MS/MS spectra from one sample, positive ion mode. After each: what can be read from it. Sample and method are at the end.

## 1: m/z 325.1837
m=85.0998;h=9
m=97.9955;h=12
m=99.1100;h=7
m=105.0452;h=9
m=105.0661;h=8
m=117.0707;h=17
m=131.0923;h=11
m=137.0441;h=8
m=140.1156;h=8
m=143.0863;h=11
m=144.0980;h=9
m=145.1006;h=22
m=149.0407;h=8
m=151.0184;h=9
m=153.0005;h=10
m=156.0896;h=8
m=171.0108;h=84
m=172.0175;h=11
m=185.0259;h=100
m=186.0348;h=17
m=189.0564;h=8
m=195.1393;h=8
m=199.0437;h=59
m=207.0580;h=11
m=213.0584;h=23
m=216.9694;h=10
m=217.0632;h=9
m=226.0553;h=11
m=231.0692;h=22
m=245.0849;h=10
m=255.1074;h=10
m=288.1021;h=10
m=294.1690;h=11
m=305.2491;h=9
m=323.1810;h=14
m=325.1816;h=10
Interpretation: Fragment formulas: 213.0584 C10H13O3S+, 185.0259 C8H9O3S+, 171.0108 C7H7O3S+. Ion formula probably C18H29O3S+. Class: Benzene and substituted derivatives. Confidence 0.84. RT = 4.3 min

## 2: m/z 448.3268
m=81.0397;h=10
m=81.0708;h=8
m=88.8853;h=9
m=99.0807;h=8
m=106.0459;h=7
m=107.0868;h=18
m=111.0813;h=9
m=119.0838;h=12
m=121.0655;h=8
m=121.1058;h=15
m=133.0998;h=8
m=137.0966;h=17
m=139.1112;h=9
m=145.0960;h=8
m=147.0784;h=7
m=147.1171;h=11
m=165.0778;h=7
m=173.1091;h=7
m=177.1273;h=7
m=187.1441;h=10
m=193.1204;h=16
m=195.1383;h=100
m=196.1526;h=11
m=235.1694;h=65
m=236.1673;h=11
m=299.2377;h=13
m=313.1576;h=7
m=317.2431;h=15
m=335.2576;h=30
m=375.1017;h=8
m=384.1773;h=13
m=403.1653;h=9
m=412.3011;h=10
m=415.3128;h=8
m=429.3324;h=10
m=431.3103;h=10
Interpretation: Main product ions: 335.2576 C21H35O3+, 235.1694 C15H23O2+, 195.1383 C12H19O2+, 137.0966 C9H13O+. Ion formula probably C23H46NO7+. Confidence 0.61. RT = 4.3 min

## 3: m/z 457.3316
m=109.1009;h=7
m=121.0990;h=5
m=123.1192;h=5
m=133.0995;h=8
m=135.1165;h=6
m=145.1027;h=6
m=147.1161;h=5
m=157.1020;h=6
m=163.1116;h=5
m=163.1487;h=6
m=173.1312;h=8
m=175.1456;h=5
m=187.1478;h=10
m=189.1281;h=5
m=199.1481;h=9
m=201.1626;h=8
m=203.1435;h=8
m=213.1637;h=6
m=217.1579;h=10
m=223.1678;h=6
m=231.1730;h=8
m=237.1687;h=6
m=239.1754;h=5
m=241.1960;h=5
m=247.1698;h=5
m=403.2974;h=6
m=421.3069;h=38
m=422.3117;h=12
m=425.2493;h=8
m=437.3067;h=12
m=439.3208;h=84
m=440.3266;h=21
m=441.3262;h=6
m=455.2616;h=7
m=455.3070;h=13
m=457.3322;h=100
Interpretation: Assigned ions: 439.3208 C29H43O3+, 217.1579 C15H21O+, 187.1478 C14H19+. Ion formula probably C29H45O4+. Confidence 0.77. RT = 4.2 min

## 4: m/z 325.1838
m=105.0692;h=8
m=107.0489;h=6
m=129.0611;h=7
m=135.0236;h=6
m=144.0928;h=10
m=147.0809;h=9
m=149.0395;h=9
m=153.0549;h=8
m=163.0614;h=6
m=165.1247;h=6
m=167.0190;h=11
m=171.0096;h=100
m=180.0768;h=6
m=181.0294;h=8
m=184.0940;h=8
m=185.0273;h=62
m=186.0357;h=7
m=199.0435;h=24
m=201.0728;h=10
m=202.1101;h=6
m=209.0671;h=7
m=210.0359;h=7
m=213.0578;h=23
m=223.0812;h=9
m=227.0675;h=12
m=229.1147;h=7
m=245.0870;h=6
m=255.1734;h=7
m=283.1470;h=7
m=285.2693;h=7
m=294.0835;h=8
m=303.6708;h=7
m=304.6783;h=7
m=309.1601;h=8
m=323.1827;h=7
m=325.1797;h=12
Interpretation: Peaks explained: 213.0578 C10H13O3S+, 199.0435 C9H11O3S+, 185.0273 C8H9O3S+, 153.0549 C8H9O3+, 147.0809 C10H11O+, 105.0692 C8H9+. Ion formula probably C18H29O3S+. RT = 4.3 min

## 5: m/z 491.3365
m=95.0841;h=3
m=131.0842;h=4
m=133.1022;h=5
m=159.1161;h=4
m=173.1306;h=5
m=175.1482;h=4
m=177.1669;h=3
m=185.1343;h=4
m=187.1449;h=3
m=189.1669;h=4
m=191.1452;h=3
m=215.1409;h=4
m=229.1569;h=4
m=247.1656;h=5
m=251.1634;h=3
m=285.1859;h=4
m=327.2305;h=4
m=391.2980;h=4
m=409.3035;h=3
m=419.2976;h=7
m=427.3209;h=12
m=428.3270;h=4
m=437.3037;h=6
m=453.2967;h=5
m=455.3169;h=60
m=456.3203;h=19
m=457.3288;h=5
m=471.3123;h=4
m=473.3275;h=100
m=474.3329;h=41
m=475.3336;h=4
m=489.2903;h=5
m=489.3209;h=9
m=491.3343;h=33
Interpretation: Fragments: 473.3275 C29H45O5+, 455.3169 C29H43O4+, 427.3209 C28H43O3+. C29H47O6+; most likely C29H46O6 as [M+H]+. No structure assigned. Confidence 0.84. RT = 4.2 min

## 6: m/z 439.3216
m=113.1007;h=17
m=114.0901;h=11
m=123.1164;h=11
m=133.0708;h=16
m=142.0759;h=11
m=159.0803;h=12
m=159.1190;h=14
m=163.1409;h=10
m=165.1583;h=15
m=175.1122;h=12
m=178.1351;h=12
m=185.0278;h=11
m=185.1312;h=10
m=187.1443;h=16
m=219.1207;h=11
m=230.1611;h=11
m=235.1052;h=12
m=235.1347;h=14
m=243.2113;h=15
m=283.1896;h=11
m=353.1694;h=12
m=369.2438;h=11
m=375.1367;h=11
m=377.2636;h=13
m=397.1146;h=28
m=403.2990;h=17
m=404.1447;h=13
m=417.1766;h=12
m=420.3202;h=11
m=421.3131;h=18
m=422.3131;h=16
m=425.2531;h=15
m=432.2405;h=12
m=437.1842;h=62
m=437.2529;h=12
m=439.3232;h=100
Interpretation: Ion formula probably C29H43O3+. This scan alone may not settle the call. Much of the strong signal is not assigned to this ion. RT = 4.3 min

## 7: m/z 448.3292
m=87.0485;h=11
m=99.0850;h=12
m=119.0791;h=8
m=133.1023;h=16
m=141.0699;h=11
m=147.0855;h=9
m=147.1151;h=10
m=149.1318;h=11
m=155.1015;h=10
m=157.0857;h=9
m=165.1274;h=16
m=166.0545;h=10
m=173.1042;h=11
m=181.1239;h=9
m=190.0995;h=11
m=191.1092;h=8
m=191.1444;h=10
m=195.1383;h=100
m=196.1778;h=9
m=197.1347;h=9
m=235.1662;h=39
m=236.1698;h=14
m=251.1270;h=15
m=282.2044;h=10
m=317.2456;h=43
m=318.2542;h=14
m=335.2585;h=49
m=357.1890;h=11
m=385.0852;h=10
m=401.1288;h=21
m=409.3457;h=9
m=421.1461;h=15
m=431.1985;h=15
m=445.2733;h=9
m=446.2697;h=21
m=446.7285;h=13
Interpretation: Ion formula probably C23H46NO7+. This scan alone may not settle the call. Confidence 0.77. RT = 4.3 min

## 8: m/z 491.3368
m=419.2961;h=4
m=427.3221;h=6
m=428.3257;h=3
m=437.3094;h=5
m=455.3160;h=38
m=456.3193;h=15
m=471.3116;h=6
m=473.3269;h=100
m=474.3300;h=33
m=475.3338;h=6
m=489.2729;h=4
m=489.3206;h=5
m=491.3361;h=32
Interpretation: Fragment formulas: 473.3269 C29H45O5+, 455.3160 C29H43O4+, 427.3221 C28H43O3+. C29H47O6+; most likely C29H46O6 as [M+H]+. No structure assigned. Confidence 0.85. RT = 4.3 min

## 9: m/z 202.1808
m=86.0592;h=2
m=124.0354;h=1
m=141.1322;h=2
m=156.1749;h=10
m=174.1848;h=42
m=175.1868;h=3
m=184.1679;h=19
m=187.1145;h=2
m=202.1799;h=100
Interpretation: C11H24NO2+; most likely C11H23NO2 as [M+H]+. No structure assigned. This scan alone may not settle the call. Confidence 0.81. RT = 4.4 min

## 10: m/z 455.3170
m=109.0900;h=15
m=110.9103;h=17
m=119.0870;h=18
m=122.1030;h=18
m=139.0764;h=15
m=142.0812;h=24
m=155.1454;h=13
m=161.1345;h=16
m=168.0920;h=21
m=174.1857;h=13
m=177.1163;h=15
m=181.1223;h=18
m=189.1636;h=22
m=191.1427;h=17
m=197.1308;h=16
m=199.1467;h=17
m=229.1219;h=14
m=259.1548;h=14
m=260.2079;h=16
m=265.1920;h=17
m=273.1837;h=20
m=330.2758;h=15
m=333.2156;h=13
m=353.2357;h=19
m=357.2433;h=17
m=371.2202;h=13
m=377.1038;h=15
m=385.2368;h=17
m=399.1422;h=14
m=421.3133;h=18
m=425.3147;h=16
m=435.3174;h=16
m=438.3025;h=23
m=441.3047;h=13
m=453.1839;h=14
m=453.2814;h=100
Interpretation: Fragments with one fitting formula: 174.1857 C10H24NO+, 139.0764 C8H11O2+. RT = 4.4 min

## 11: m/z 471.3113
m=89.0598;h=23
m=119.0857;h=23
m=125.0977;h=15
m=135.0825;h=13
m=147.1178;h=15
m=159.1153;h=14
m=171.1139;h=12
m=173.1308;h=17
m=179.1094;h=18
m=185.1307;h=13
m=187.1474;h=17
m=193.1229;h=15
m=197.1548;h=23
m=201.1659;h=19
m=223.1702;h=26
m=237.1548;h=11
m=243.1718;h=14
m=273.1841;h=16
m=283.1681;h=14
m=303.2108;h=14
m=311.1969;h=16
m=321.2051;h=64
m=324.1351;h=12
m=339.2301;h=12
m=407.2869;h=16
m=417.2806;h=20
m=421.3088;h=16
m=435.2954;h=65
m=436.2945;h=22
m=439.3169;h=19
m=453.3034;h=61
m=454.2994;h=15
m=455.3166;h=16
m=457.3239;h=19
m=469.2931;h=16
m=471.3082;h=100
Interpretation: Fragments: 321.2051 C19H29O4+, 223.1702 C14H23O2+, 197.1548 C12H21O2+, 119.0857 C9H11+. Ion formula probably C29H43O5+. RT = 4.3 min

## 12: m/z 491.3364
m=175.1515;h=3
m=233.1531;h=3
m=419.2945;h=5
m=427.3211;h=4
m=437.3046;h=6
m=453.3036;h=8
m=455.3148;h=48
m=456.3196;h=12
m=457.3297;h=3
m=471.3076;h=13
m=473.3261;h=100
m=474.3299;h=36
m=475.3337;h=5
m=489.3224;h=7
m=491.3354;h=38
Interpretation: Peaks explained: 473.3261 C29H45O5+, 455.3148 C29H43O4+, 437.3046 C29H41O3+. C29H47O6+; most likely C29H46O6 as [M+H]+. No structure assigned. Confidence 0.85. RT = 4.3 min

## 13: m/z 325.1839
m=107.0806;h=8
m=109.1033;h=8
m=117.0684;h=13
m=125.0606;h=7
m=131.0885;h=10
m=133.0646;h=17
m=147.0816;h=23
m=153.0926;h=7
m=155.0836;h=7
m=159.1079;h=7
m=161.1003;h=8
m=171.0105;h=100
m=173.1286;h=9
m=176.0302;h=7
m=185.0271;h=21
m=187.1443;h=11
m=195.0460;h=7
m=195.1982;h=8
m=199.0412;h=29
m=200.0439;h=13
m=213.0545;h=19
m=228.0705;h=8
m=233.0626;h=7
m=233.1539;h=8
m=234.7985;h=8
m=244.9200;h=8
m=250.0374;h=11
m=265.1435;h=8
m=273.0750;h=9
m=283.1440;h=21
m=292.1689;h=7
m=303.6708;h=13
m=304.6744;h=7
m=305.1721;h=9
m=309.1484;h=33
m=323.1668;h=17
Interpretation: Peaks explained: 199.0412 C9H11O3S+, 185.0271 C8H9O3S+, 171.0105 C7H7O3S+, 133.0646 C9H9O+. Ion formula probably C18H29O3S+. RT = 4.3 min

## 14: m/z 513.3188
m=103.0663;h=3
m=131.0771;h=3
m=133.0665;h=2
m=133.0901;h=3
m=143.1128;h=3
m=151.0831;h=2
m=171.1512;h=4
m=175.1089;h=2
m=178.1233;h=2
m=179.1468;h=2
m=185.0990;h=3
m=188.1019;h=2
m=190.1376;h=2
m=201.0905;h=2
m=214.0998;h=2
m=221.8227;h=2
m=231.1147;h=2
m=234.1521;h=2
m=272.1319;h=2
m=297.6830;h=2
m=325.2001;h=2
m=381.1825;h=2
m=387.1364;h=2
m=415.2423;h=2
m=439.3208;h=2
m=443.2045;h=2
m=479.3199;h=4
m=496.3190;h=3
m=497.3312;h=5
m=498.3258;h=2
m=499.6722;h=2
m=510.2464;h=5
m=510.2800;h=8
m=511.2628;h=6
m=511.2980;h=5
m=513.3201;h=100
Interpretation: Composition C29H46NaO6+; not identified further. This ion alone may not settle the call. RT = 4.3 min

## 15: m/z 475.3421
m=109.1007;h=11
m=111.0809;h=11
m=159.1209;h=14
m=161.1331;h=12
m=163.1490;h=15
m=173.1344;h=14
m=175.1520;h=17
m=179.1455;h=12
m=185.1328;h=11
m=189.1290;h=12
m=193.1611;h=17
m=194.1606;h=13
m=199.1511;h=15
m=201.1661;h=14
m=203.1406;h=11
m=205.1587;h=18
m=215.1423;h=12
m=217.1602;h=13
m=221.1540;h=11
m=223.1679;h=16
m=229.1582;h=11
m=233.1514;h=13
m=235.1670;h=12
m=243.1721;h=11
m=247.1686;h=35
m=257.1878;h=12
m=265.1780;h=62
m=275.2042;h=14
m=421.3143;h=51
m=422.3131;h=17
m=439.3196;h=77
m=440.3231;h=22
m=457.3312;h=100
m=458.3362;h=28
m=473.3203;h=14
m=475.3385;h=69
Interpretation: Ion formula probably C29H47O5+. This ion alone may not settle the call. Confidence 0.76. RT = 4.2 min

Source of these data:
Species: Homo sapiens
Acquired on: maXis
Study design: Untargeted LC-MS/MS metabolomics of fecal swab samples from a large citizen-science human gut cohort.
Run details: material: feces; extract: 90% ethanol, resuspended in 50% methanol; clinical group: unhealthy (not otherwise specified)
Study: AmericanGut3K dataset
Repository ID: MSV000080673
